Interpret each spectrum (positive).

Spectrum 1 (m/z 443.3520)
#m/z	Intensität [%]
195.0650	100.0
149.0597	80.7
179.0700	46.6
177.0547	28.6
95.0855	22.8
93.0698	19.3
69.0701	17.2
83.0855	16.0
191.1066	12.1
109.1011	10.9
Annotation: Best ion formula, uncertain: C29H47O3+. This ion alone may not settle the call. Observed at 9.4 min.
Peak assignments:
- 69.0701 = C5H9+
- 83.0855 = C6H11+
- 93.0698 = C7H9+
- 95.0855 = C7H11+
- 109.1011 = C8H13+
- 149.0597 = C9H9O2+
- 177.0547 = C10H9O3+
- 179.0700 = C10H11O3+
- 191.1066 = C12H15O2+

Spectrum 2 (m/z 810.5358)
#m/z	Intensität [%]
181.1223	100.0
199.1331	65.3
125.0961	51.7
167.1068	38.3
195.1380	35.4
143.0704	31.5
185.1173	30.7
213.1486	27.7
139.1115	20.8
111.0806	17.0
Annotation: [M+NH4]+ of C44H72O12; a weak lead is CCC1CC2CCC(O2)C(C)C(=O)OC(C)CC2CCC(O2)C(C)C(=O)OC(C(C)C)CC2CCC(O2)C(C)C(=O)OC(CC)CC2CCC(O2)C(C)C(=O)O1 or something close to it. Likely class: Carboxylic acids and derivatives. Observed at 9.5 min.
Chance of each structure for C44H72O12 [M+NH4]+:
- CCC1CC2CCC(O2)C(C)C(=O)OC(C)CC2CCC(O2)C(C)C(=O)OC(C(C)C)CC2CCC(O2)C(C)C(=O)OC(CC)CC2CCC(O2)C(C)C(=O)O1, p=0.13
- CCC1CC2CCC(O2)C(C)C(=O)OC(C(C)C)CC2CCC(O2)C(C)C(=O)OC(CC)CC2CCC(O2)C(C)C(=O)OC(C)CC2CCC(O2)C(C)C(=O)O1, p=0.13
- Tetranactin, CCC1CC2CCC(O2)C(C)C(=O)OC(CC)CC2CCC(O2)C(C)C(=O)OC(CC)CC2CCC(O2)C(C)C(=O)OC(CC)CC2CCC(O2)C(C)C(=O)O1, p=0.06
- none of these, p=0.68
Peak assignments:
- 111.0806 = C7H11O+
- 125.0961 = C8H13O+
- 139.1115 = C9H15O+
- 143.0704 = C7H11O3+
- 167.1068 = C10H15O2+
- 181.1223 = C11H17O2+
- 185.1173 = C10H17O3+
- 195.1380 = C12H19O2+
- 199.1331 = C11H19O3+
- 213.1486 = C12H21O3+

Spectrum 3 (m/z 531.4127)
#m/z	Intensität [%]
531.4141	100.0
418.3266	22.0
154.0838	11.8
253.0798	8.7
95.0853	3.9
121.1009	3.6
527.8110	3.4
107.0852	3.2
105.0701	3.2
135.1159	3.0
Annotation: Low-mass fragments fit 107.0852 C8H11+, 105.0701 C8H9+, 95.0853 C7H11+. Formula: undetermined. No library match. Observed at 8.6 min.

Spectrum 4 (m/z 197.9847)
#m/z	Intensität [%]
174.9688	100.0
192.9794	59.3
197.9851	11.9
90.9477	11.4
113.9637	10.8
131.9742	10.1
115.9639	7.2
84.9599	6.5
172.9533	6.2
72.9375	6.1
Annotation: Reads as inorganic or metal-containing ion. Observed at 12.1 min.

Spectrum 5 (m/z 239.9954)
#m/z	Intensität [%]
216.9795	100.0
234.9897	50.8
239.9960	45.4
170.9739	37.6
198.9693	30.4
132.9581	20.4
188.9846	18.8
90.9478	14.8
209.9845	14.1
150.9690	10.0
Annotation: Reads as inorganic or metal-containing ion. Observed at 12.1 min.

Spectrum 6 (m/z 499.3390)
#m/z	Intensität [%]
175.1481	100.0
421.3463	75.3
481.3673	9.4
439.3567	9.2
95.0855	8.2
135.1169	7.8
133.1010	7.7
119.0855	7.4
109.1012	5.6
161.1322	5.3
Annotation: Best ion formula, uncertain: C29H48NaO5+. This ion alone may not settle the call. Observed at 8.8 min.
Peak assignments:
- 95.0855 = C7H11+
- 109.1012 = C8H13+
- 119.0855 = C9H11+
- 175.1481 = C13H19+

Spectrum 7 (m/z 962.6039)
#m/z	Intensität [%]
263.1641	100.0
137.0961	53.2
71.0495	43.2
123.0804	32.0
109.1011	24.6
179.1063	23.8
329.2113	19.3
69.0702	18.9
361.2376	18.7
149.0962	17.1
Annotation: Ion C49H88NO17+, likely [M+NH4]+ of C49H84O17; structure open. Likely class: Organooxygen compounds. Observed at 9.4 min.
Chance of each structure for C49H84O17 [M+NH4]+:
- Martinomycin, COC1CCC(OC2C(C)C(C3CCC(C4CCC(C5(C)OC6(OC(CC7OC(O)(C(C)C(=O)O)C(C)C(OC)C7(C)OC)CC(OC)C6C)C(C)C5OC)O4)O3)OC(C)(O)C2C)OC1C, p=0.19
- COC1CCC(OC2(C)C(CC3CC(OC)C(C)C4(O3)OC(C)(C3CCC(C5CCC(C6OC(C)(O)C(C)C(OC)C6C)O5)O3)C(OC)C4C)OC(O)(C(C)C(=O)O)C(C)C2OC)OC1C, p=0.15
- COC1CCC(OC2C(C)C(O)(C(C)C(=O)O)OC(CC3CC(OC)C(C)C4(O3)OC(C)(C3CCC(C5CCC(C6OC(C)(O)C(C)C(OC)C6C)O5)O3)C(OC)C4C)C2(C)OC)OC1C, p=0.13
- COC1CCC(OC2CC(O)(CC(C)C(=O)O)OC(CC3CC(OC)C(C)C4(O3)OC(C)(C3CCC(C5CCC(C6OC(C)(O)C(C)C(OC)C6C)O5)O3)C(OC)C4C)C2(C)OC)OC1C, p=0.12
- COC1CCC(OC2C(C)C(C3CCC(C4CCC(C5(C)OC6(OC(CC7OC(O)(C(O)C(=O)O)C(C)C(OC)C7(C)OC)CC(OC)C6C)C(C)C5OC)O4)O3)OC(C)(O)C2C)CC1C, p=0.11
- none of these, p=0.30
Peak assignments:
- 69.0702 = C5H9+
- 71.0495 = C4H7O+
- 109.1011 = C8H13+
- 123.0804 = C8H11O+
- 137.0961 = C9H13O+
- 149.0962 = C10H13O+
- 179.1063 = C11H15O2+
- 263.1641 = C16H23O3+
- 329.2113 = C21H29O3+
- 361.2376 = C22H33O4+

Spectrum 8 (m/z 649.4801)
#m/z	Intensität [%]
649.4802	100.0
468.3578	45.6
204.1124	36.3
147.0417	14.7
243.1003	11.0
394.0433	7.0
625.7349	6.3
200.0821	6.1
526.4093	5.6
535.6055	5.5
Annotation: Best ion formula, uncertain: C40H66NaO5+. Observed at 10.0 min.
Peak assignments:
- 147.0417 = C7H8NaO2+
- 468.3578 = C29H49NaO3+•
- 649.4802 = precursor

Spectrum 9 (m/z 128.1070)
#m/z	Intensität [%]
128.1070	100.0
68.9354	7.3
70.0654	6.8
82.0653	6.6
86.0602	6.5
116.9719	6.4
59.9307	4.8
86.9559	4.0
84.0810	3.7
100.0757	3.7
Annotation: Composition C7H14NO+; not identified further. Observed at 12.1 min.

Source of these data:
Source given for the study: environmental samples
MS platform: Q Exactive
Study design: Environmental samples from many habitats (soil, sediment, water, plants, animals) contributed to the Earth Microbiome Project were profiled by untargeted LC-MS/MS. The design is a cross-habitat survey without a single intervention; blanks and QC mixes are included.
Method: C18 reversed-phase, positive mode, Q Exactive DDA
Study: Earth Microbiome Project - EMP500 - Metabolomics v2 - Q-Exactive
